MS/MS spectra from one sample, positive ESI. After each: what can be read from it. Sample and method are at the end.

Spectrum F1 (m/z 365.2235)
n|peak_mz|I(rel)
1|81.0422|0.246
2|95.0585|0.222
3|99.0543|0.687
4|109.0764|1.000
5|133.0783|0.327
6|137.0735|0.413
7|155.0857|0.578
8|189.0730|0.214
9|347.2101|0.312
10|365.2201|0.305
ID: Best ion formula, uncertain: C23H29N2O2+. Observed at 256 s.

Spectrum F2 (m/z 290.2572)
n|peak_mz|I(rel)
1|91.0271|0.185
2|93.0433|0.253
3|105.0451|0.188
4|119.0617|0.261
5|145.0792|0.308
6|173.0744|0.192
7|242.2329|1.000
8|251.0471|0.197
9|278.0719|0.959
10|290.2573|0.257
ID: No annotation. Observed at 257 s.

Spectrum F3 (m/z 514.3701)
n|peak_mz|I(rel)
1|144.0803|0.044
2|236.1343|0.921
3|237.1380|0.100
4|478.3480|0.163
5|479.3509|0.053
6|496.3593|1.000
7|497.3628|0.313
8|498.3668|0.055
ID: Losses from the precursor: H2O to 496.3593, 2 H2O to 478.3480. Observed at 258 s.

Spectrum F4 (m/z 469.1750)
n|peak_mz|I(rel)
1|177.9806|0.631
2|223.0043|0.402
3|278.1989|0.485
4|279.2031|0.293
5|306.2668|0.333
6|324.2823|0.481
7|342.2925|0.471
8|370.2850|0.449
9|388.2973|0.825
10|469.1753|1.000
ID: Best ion formula, uncertain: C26H26N2NaO5+. Another ion of the same compound would help confirm this. Much of the strong signal is not assigned to this ion. Observed at 259 s.

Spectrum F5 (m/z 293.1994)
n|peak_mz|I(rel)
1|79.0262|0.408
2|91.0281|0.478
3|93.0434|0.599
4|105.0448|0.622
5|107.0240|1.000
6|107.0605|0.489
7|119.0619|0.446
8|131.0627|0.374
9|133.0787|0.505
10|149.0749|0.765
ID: Fragments with one fitting formula: 107.0605 C6H7N2+, 105.0448 C6H5N2+. Observed at 259 s.

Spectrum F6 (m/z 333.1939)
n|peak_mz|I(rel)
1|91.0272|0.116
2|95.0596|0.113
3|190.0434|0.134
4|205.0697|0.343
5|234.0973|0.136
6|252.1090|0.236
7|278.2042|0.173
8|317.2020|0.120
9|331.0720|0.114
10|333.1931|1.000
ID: Fragments with one fitting formula: 95.0596 C5H7N2+. Observed at 260 s.

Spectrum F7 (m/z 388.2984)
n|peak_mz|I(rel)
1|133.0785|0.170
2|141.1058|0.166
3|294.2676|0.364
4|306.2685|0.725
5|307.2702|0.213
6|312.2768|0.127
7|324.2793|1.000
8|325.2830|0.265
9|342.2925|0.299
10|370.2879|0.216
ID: Losses from the precursor: H2O to 370.2879, CH2O2 to 342.2925. Observed at 263 s.

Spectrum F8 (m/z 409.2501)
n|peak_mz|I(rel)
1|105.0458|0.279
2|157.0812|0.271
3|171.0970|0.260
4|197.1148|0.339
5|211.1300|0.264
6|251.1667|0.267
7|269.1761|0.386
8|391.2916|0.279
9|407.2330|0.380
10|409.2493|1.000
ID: Best ion formula, uncertain: C25H33N2O3+. Much of the strong signal is not assigned to this ion. Observed at 267 s.

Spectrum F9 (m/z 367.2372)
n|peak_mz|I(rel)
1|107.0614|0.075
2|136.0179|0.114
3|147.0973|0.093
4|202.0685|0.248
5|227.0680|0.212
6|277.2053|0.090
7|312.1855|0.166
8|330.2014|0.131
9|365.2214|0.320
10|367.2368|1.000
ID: No annotation. Observed at 268 s.

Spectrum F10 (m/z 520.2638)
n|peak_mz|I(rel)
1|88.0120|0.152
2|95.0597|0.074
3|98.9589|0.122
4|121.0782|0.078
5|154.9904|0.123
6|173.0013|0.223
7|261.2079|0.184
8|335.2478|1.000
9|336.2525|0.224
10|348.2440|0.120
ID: Fragments with one fitting formula: 95.0597 C5H7N2+. Tentative formulas, best first: C30H38N3O3S+ (78% of fragment height). Observed at 273 s.

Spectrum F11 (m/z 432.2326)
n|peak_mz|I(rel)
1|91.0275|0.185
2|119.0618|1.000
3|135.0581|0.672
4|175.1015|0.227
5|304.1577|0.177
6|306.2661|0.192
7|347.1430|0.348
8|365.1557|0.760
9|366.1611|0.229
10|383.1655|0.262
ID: Not annotated. Observed at 275 s.

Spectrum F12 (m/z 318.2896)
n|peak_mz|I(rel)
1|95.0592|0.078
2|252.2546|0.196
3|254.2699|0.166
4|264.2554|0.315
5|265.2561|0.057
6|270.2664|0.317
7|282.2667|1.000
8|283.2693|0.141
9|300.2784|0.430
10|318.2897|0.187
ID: Losses from the precursor: H2O to 300.2784, 2 H2O to 282.2667. Observed at 277 s.

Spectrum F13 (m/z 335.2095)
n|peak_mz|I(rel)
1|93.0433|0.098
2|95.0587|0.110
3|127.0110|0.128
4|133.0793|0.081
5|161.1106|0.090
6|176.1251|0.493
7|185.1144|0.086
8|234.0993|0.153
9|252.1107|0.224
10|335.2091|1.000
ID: No annotation. Observed at 277 s.

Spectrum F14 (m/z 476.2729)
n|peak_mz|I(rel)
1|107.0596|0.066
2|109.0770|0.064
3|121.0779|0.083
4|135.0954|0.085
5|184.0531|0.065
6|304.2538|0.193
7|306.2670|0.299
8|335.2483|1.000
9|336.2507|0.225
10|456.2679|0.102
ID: Fragments with one fitting formula: 107.0596 C6H7N2+. Observed at 278 s.

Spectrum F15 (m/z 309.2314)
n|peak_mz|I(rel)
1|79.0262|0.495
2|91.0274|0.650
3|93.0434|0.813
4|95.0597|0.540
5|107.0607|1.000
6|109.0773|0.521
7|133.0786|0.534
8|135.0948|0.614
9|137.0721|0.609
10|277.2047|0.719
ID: Losses from the precursor: CH4O to 277.2047. Fragments with one fitting formula: 107.0607 C6H7N2+, 95.0597 C5H7N2+. Observed at 282 s.

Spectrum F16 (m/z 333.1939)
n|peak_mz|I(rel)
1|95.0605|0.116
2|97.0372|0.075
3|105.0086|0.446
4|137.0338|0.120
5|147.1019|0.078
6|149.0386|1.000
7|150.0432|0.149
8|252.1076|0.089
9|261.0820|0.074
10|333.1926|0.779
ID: Best ion formula, uncertain: C17H25N4O3+. A better scan would help confirm this. (p = 0.66). Observed at 282 s.
Assigned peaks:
  333.1926 precursor
  147.1019 C7H15O3+
  137.0338 C6H5N2O2+
  95.0605 C5H7N2+

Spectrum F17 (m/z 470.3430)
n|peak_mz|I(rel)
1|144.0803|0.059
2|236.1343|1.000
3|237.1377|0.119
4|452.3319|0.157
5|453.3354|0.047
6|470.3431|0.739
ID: Losses from the precursor: H2O to 452.3319. Fragments with one fitting formula: 144.0803 C10H10N+. Observed at 284 s.

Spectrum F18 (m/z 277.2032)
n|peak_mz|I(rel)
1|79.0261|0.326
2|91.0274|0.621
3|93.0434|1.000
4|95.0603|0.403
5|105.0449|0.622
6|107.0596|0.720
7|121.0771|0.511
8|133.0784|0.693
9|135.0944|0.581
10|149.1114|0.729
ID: Fragments with one fitting formula: 107.0596 C6H7N2+, 105.0449 C6H5N2+, 95.0603 C5H7N2+. Observed at 284 s.

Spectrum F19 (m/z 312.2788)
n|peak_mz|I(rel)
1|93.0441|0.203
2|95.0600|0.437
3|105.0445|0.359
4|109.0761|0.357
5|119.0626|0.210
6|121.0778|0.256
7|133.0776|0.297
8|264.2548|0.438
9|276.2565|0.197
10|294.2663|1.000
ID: Losses from the precursor: 2 H2O to 276.2565. Fragments with one fitting formula: 109.0761 C6H9N2+, 105.0445 C6H5N2+, 95.0600 C5H7N2+, 93.0441 C5H5N2+. Observed at 285 s.

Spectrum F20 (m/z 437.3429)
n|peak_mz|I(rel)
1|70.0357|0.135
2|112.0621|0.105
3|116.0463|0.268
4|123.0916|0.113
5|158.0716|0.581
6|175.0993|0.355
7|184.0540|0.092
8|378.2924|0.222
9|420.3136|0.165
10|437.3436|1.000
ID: Fragments with one fitting formula: 123.0916 C7H11N2+. Observed at 287 s.

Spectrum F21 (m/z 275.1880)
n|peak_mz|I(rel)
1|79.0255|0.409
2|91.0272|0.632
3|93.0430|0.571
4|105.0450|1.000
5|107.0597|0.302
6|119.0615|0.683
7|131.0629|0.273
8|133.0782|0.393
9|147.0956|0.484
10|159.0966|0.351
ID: Fragments with one fitting formula: 107.0597 C6H7N2+, 105.0450 C6H5N2+. Observed at 289 s.

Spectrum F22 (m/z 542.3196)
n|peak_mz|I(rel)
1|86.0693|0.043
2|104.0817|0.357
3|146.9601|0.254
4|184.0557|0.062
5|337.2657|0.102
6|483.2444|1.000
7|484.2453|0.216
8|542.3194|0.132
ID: Losses from the precursor: C3H9N to 483.2444. Fragments with one fitting formula: 104.0817 C3H10N3O+. Observed at 292 s.

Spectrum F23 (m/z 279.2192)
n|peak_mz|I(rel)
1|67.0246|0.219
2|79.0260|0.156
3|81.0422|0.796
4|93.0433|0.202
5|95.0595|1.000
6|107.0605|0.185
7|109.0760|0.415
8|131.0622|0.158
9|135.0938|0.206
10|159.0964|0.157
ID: Fragments with one fitting formula: 109.0760 C6H9N2+, 107.0605 C6H7N2+. Observed at 302 s.

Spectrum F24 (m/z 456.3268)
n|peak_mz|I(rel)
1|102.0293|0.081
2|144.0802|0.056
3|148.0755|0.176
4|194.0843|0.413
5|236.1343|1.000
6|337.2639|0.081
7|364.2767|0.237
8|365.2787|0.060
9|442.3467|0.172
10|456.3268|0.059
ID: Fragments with one fitting formula: 144.0802 C10H10N+. Tentative formulas, best first: C24H46N3O3S+ (82% of fragment height). Observed at 303 s.

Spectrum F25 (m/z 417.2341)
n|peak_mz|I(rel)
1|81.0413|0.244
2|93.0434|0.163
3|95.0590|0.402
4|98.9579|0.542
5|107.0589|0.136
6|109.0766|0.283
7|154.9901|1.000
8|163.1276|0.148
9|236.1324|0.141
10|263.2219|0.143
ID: Fragments with one fitting formula: 109.0766 C6H9N2+. Observed at 305 s.

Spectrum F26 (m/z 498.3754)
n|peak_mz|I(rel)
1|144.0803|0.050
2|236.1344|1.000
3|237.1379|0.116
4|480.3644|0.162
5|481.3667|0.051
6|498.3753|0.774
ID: Losses from the precursor: H2O to 480.3644. Fragments with one fitting formula: 144.0803 C10H10N+. Observed at 308 s.

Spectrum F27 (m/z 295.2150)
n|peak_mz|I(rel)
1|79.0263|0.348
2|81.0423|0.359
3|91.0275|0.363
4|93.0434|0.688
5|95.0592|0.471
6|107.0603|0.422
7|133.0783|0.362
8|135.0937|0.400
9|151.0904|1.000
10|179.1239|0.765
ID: Fragments with one fitting formula: 107.0603 C6H7N2+. Observed at 309 s.

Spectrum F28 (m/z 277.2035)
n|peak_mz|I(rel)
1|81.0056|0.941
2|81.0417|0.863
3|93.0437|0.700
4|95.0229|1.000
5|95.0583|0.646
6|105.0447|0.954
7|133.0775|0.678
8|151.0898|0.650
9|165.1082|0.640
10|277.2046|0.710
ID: Fragments with one fitting formula: 105.0447 C6H5N2+. Observed at 312 s.

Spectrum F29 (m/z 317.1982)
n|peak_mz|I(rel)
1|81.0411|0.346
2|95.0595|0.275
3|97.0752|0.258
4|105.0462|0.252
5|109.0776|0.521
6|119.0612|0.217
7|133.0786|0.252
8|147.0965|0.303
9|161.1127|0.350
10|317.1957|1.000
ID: Fragments with one fitting formula: 97.0752 C5H9N2+. Observed at 313 s.

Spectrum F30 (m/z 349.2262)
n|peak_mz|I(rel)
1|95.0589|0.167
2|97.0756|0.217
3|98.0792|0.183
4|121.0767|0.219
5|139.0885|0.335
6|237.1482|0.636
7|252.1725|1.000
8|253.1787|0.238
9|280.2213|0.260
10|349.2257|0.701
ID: Fragments with one fitting formula: 97.0756 C5H9N2+. Observed at 316 s.

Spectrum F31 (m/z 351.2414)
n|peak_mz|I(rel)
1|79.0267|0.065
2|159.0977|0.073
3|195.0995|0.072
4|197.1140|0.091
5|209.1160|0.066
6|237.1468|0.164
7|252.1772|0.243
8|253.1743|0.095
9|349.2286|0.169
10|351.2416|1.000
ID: Best ion formula, uncertain: C21H32N2NaO+. Another ion of the same compound would help confirm this. Observed at 317 s.

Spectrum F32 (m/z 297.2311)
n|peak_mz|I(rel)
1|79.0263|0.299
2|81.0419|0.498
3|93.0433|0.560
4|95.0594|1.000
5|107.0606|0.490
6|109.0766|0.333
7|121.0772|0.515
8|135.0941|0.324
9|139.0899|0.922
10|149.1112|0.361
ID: Fragments with one fitting formula: 109.0766 C6H9N2+, 107.0606 C6H7N2+. Observed at 321 s.

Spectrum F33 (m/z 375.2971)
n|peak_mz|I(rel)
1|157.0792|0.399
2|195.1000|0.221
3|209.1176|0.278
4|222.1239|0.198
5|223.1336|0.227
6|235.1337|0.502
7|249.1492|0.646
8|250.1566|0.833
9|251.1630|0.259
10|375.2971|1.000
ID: Unassigned. Observed at 326 s.

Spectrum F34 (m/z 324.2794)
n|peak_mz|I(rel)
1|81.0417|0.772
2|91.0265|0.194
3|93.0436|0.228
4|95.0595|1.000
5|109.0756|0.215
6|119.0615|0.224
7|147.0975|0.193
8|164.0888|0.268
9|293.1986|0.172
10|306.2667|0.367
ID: Fragments with one fitting formula: 109.0756 C6H9N2+, 95.0595 C5H7N2+. Observed at 328 s.

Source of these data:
Source given for the study: Several mushrooms species
Mass spectrometer: impact HD
Study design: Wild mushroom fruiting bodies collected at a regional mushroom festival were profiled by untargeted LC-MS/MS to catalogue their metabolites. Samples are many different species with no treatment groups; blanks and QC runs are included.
Sample metadata: setting: wild collected, mushroom festival, rural; material: mushroom fruiting body tissue; extract: methanol
Study: Mount Pisgah Mushrooms 2019 Samples
